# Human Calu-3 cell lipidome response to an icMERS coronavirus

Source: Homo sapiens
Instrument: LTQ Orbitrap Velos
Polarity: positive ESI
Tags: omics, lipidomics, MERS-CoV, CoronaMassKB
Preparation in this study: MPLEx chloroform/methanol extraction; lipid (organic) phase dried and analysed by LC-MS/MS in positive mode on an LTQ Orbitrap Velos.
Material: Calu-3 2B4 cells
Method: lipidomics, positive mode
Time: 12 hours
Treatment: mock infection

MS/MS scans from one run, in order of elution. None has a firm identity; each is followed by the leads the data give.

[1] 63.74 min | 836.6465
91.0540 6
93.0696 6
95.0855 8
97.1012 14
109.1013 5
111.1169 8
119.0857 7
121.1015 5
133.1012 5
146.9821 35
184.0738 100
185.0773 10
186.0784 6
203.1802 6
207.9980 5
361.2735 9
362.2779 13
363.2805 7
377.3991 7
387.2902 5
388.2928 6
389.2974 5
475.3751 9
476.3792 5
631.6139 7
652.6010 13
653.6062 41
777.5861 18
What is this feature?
Small ions: 133.1012 C10H13+, 121.1015 C9H13+, 119.0857 C9H11+, 111.1169 C8H15+, 109.1013 C8H13+, 97.1012 C7H13+, 95.0855 C7H11+, 93.0696 C7H9+, 91.0540 C7H7+.

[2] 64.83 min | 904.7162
183.9653 100 C2H3NO7P+
520.6472 3
574.5591 3
592.6302 12
721.8591 3
763.7787 15
822.6722 9 C49H93NO6P+ (loss of C5H6O)
843.7281 4
844.7336 24
845.6790 11 C52H94O6P+ (loss of C2H5NO)
846.8596 4
885.9845 5
886.8826 7
887.8180 6
What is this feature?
Best ion formula, uncertain: C54H99NO7P+.

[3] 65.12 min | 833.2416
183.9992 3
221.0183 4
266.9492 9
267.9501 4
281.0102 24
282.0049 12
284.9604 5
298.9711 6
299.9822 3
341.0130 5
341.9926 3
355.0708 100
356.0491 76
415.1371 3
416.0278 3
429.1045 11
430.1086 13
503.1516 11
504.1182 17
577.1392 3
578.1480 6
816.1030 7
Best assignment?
Reads as siloxane background ion. A better scan would help confirm this.

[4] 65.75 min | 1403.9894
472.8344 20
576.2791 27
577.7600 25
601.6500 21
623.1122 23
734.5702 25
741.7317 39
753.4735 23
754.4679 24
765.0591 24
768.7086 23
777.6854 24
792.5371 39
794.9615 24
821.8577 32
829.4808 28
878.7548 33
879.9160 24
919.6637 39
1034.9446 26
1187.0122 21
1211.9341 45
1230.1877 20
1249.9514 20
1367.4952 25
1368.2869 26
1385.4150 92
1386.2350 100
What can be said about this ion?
Best ion formula, uncertain: C77H145O17P2+. Another ion of the same compound would help confirm this. Some main peaks are unassigned, so the spectrum may be mixed.

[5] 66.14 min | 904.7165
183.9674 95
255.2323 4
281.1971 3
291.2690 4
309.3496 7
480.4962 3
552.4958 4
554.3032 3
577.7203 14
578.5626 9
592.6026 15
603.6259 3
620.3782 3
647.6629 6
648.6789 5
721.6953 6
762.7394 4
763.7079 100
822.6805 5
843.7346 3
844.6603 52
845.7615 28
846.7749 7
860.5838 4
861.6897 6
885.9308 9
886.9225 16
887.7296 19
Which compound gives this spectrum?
Best ion formula, uncertain: C54H99NO7P+.

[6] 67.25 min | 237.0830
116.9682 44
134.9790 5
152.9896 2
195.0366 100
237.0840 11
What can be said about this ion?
Probably not a sample metabolite as such: calcium adduct ion, CaC8H21O3S+.

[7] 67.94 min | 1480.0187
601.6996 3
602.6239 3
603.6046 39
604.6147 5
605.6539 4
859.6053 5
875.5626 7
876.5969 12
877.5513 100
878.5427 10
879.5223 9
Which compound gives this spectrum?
Best ion formula, uncertain: C81H150NaO17P2+. A better scan would help confirm this. Some main peaks are unassigned, so the spectrum may be mixed.

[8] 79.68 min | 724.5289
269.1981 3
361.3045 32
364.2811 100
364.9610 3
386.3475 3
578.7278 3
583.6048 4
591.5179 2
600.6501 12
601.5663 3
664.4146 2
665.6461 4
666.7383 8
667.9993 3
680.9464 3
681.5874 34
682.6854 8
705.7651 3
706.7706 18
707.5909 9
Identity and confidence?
Composition C41H75NO7P+; not identified further. A better scan would help confirm this.

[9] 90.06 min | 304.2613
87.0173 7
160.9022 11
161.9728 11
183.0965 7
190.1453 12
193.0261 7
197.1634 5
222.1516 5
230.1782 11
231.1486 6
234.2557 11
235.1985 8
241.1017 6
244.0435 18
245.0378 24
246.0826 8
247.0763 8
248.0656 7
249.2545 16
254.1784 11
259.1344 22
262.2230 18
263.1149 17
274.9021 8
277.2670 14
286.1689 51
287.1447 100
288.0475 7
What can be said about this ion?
Composition C18H35NNaO+; not identified further. Another ion of the same compound would help confirm this. Some main peaks are unassigned, so the spectrum may be mixed.
